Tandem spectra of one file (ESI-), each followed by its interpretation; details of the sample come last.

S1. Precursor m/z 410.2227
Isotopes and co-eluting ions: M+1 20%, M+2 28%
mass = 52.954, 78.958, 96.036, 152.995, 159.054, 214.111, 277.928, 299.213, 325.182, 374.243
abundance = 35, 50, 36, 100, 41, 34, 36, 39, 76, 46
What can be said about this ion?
Tentative composition C21H33ClN3O3-. A better scan would help confirm this. tR 9.6 min. CE 35.

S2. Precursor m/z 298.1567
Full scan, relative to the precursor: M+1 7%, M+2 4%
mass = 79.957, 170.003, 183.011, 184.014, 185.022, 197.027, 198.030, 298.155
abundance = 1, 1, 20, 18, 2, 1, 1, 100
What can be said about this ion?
C16H25O3S-; most likely C16H26O3S as [M-H]-. No structure assigned. What was isolated is the M+1 isotope of that ion. Estimated probability 0.93. tR 9.6 min. CE 35.

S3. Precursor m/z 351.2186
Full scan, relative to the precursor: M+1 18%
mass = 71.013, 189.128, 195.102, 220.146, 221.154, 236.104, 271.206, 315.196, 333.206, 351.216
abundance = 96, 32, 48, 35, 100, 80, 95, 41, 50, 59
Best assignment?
Tentatively Prostaglandin E2, CCCCCC(O)C=CC1C(O)CC(=O)C1CC=CCCCC(=O)O or a related isomer (C20H32O5, [M-H]-). Estimated probability 0.59. tR 9.6 min. CE 35.
Chance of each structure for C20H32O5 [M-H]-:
Prostaglandin E2, CCCCCC(O)C=CC1C(O)CC(=O)C1CC=CCCCC(=O)O 0.28
CCCCCC(O)C=CC1C(O)CC2OC(=CCCC(=O)O)CCC21 0.08
CCCCCC(O)C=CC1C2=CC(CCCCC(=O)O)OC2CC1O 0.08
not listed 0.56
Peak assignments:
m/z 71.013 C3H3O2-
m/z 189.128 C13H17O- loss of C7H14O4
m/z 195.102 C11H15O3- loss of C9H16O2
m/z 220.146 C14H20O2-•
m/z 221.154 C14H21O2- loss of C6H10O3
m/z 236.104 C13H16O4-•
m/z 271.206 C19H27O- loss of CH4O4
m/z 315.196 C20H27O3- loss of 2 H2O
m/z 333.206 C20H29O4- loss of H2O
m/z 351.216 C20H31O5- precursor

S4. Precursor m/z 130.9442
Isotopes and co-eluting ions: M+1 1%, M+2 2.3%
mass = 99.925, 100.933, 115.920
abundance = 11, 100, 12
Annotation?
Reads as inorganic or metal-containing ion. Estimated probability 0.80. tR 9.6 min. CE 35.

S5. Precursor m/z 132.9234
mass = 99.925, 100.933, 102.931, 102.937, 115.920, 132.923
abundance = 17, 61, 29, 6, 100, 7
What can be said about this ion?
Reads as inorganic or metal-containing ion. Estimated probability 0.80. tR 9.7 min. CE 35.

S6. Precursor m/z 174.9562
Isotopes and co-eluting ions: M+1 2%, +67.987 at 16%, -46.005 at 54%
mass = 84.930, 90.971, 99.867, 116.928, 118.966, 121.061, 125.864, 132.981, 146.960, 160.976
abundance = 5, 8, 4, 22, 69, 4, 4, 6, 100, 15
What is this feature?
Likely calcium adduct ion: CaC3H3O6-. Estimated probability 0.89. tR 9.7 min. CE 35.

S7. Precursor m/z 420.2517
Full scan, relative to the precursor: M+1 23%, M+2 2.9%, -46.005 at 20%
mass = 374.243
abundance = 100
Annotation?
The ion is C22H34N3O5-. A better scan would help confirm this. Estimated probability 0.96. tR 9.7 min. CE 35.
Peak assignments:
m/z 374.243 C21H32N3O3- loss of CH2O2

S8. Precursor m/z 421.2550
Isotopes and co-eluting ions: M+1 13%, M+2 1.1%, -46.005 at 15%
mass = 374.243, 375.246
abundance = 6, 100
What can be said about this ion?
The ion is C22H34N3O5-. What was isolated is the M+1 isotope of that ion. tR 9.7 min. CE 35.

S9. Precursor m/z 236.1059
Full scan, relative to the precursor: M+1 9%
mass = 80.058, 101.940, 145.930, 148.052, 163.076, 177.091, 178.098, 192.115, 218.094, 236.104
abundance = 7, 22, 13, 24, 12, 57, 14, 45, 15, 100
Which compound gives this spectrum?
Neutral losses: H2O to 218.094, CO2 to 192.115. Ranked ion formulas (unconfirmed): C9H19NO4P-, score 0.15. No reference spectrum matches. tR 9.7 min. CE 35.

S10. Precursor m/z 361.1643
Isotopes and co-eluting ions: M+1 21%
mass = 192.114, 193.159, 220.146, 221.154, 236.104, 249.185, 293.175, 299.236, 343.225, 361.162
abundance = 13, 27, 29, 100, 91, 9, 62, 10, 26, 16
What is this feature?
[M-H+HCOONa]- of C17H26O4; best candidate, uncertain: CC(C)(C)C1=CC(O)(CCC(=O)O)C=C(C(C)(C)C)C1=O. This ion alone may not settle the call. Estimated probability 0.63. tR 9.7 min. CE 35.
Peak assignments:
m/z 192.114 C12H16O2-•
m/z 193.159 C13H21O- loss of C5H5NaO5
m/z 220.146 C14H20O2-•
m/z 221.154 C14H21O2- loss of C4H5NaO4
m/z 236.104 C13H16O4-•
m/z 249.185 C16H25O2- loss of C2HNaO4
m/z 293.175 C17H25O4- loss of CHNaO2
m/z 361.162 C18H26NaO6- precursor

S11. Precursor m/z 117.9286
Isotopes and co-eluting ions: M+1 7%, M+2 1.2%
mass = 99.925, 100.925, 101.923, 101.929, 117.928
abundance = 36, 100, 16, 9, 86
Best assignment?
Reads as inorganic or metal-containing ion. A better scan would help confirm this. Estimated probability 0.78. tR 9.7 min. CE 35.

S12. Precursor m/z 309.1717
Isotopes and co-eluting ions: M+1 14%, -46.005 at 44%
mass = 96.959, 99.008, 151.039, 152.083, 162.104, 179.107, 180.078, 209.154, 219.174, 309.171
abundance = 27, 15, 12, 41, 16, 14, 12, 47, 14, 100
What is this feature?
Tentative composition C17H25O5-. Estimated probability 0.83. tR 9.7 min. CE 35.
Peak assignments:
m/z 99.008 C4H3O3-
m/z 151.039 C8H7O3- loss of C9H18O2
m/z 152.083 C9H12O2-•
m/z 162.104 C11H14O-•
m/z 179.107 C11H15O2- loss of C6H10O3
m/z 180.078 C10H12O3-•
m/z 209.154 C13H21O2- loss of C4H4O3
m/z 219.174 C15H23O- loss of C2H2O4
m/z 309.171 C17H25O5- precursor

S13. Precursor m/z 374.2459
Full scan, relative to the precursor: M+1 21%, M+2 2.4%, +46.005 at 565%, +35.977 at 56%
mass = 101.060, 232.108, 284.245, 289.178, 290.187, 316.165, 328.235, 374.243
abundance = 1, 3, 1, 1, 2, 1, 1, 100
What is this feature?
Tentative composition C21H32N3O3-. Class: Benzene and substituted derivatives. Estimated probability 0.81. tR 9.7 min. CE 35.
Peak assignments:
m/z 101.060 C5H9O2-
m/z 232.108 C12H14N3O2- loss of C9H18O
m/z 316.165 C17H22N3O3- loss of C4H10
m/z 374.243 C21H32N3O3- precursor

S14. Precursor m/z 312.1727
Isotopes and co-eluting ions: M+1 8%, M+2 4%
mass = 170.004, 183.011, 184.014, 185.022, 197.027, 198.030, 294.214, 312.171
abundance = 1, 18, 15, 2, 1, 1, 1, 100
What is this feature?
C17H27O3S-; most likely C17H28O3S as [M-H]-. No structure assigned. What was isolated is the M+1 isotope of that ion. Estimated probability 0.93. tR 9.7 min. CE 35.

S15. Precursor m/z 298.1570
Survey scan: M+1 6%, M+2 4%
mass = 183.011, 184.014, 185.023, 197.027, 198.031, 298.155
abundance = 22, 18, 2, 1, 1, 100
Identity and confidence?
C16H25O3S-; most likely C16H26O3S as [M-H]-. No structure assigned. Class: Benzene and substituted derivatives. What was isolated is the M+1 isotope of that ion. Estimated probability 0.93. tR 9.7 min. CE 35.

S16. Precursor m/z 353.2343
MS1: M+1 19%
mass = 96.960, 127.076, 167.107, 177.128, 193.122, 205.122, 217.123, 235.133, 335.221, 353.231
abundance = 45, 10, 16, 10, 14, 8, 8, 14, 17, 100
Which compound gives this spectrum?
C20H33O5-; most likely C20H34O5 as [M-H]-. No structure assigned. Estimated probability 0.95. tR 9.7 min. CE 35.
Peak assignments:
m/z 127.076 C7H11O2-
m/z 167.107 C10H15O2- loss of C10H18O3
m/z 177.128 C12H17O- loss of C8H16O4
m/z 193.122 C12H17O2- loss of C8H16O3
m/z 205.122 C13H17O2- loss of C7H16O3
m/z 235.133 C14H19O3- loss of C6H14O2
m/z 335.221 C20H31O4- loss of H2O
m/z 353.231 C20H33O5- precursor

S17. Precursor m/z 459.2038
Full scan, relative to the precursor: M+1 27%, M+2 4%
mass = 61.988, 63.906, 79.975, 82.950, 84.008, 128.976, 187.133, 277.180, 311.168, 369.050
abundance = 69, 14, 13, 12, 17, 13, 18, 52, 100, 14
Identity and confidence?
No formula scored well. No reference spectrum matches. tR 9.7 min. CE 35.

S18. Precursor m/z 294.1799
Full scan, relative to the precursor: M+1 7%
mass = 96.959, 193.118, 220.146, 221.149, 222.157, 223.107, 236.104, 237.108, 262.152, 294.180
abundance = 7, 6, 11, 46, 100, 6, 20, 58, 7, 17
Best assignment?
The ion is C17H25O4-. What was isolated is the M+1 isotope of that ion. tR 9.8 min. CE 35.

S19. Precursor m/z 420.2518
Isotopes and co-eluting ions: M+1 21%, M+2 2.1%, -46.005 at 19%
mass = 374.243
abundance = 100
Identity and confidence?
The ion is C22H34N3O5-. A better scan would help confirm this. Estimated probability 0.96. tR 9.8 min. CE 35.
Peak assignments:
m/z 374.243 C21H32N3O3- loss of CH2O2

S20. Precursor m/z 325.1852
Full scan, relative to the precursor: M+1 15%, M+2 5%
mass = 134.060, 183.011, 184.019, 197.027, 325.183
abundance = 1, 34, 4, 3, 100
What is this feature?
Tentatively 4-dodecan-6-ylbenzenesulfonic acid, CCCCCCC(CCCCC)c1ccc(S(=O)(=O)O)cc1 or a related isomer (C18H30O3S, [M-H]-). Estimated probability 0.52. tR 9.8 min. CE 35.
Chance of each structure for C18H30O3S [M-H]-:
4-dodecan-3-ylbenzenesulfonic acid, CCCCCCCCCC(CC)c1ccc(S(=O)(=O)O)cc1 0.30
4-dodecan-2-ylbenzenesulfonic acid, CCCCCCCCCCC(C)c1ccc(S(=O)(=O)O)cc1 0.09
4-dodecan-6-ylbenzenesulfonic acid, CCCCCCC(CCCCC)c1ccc(S(=O)(=O)O)cc1 0.03
4-(4,6,8-trimethylnonan-3-yl)benzenesulfonic acid, CCC(c1ccc(S(=O)(=O)O)cc1)C(C)CC(C)CC(C)C 0.03
not listed 0.55
Peak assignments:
m/z 183.011 C8H7O3S- loss of C10H22
m/z 184.019 C8H8O3S-•
m/z 197.027 C9H9O3S- loss of C9H20
m/z 325.183 C18H29O3S- precursor

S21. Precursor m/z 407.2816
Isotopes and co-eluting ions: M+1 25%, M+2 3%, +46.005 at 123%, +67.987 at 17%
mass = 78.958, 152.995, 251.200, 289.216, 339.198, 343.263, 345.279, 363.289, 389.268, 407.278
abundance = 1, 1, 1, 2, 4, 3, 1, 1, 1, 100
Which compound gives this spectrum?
The ion is C24H39O5-. Class: Steroids and steroid derivatives. Estimated probability 1.00. tR 9.8 min. CE 35.
Peak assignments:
m/z 251.200 C16H27O2- loss of C8H12O3
m/z 289.216 C19H29O2- loss of C5H10O3
m/z 343.263 C23H35O2- loss of CH2O2 + H2O
m/z 345.279 C23H37O2- loss of CH2O3
m/z 363.289 C23H39O3- loss of CO2
m/z 389.268 C24H37O4- loss of H2O
m/z 407.278 C24H39O5- precursor

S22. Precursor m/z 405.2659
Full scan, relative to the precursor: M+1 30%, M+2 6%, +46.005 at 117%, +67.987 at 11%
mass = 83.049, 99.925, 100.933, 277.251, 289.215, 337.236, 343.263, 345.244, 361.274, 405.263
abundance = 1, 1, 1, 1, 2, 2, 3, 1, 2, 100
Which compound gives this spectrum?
The ion is C24H37O5-. tR 9.8 min. CE 35.

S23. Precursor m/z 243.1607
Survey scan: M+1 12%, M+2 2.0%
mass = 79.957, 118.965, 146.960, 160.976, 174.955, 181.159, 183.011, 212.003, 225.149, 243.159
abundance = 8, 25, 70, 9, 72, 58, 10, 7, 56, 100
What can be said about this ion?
The ion is C13H23O4-. tR 9.8 min. CE 35.

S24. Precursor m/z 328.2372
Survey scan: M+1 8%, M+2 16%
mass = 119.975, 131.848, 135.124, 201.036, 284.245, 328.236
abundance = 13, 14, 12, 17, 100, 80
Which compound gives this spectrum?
The ion is C22H31O2-. What was isolated is the M+1 isotope of that ion. tR 9.8 min. CE 35.

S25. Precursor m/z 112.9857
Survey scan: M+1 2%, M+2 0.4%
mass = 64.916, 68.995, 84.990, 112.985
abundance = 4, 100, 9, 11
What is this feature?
[M-H]- of C2HF3O2; best candidate, uncertain: Trifluoroacetic acid, O=C(O)C(F)(F)F. Estimated probability 0.54. tR 9.8 min. CE 35.
Chance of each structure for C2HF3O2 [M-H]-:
Trifluoroacetic acid, O=C(O)C(F)(F)F 0.54
2,2-difluoro-2-hydroxyacetyl fluoride, O=C(F)C(O)(F)F 0.15
fluoro 2,2-difluoroacetate, O=C(OF)C(F)F 0.03
not listed 0.28
Peak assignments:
m/z 68.995 CF3- loss of CO2
m/z 84.990 CF3O- loss of CO
m/z 112.985 C2F3O2- precursor

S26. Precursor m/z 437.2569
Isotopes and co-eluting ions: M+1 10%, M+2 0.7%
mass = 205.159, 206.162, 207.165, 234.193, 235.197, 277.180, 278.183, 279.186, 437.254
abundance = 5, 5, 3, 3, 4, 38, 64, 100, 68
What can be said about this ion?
Tentative composition C23H35N2O6-. What was isolated is the M+2 isotope of that ion. Estimated probability 0.64. tR 9.8 min. CE 35.

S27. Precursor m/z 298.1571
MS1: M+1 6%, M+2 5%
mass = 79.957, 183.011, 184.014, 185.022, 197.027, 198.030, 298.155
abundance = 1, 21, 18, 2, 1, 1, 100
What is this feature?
C16H25O3S-; most likely C16H26O3S as [M-H]-. No structure assigned. What was isolated is the M+1 isotope of that ion. Estimated probability 0.93. tR 9.8 min. CE 35.

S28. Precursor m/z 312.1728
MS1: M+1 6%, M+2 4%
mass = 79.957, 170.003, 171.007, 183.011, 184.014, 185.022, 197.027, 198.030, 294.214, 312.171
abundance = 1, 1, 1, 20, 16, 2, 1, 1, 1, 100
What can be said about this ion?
C17H27O3S-; most likely C17H28O3S as [M-H]-. No structure assigned. Class: Benzene and substituted derivatives. What was isolated is the M+1 isotope of that ion. Estimated probability 0.93. tR 9.8 min. CE 35.

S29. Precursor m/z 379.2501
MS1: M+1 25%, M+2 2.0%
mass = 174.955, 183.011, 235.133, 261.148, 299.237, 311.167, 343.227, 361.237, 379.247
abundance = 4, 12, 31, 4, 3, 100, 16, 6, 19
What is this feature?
C22H35O5-; most likely C22H36O5 as [M-H]-. No structure assigned. Some main peaks are unassigned, so the spectrum may be mixed. tR 9.8 min. CE 35.

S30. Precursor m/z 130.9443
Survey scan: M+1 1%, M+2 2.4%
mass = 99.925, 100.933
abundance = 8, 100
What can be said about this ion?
Reads as inorganic or metal-containing ion. Estimated probability 0.80. tR 9.8 min. CE 35.

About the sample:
Source: Homo sapiens
Mass spectrometer: Thermo Fusion Tribrid Orbitrap
Treatment: before FMT-AID
Material: colon biopsy
Clinical group: ulcerative colitis
This injection: factor: Pre-FMT; sample source: Biopsy
Dataset: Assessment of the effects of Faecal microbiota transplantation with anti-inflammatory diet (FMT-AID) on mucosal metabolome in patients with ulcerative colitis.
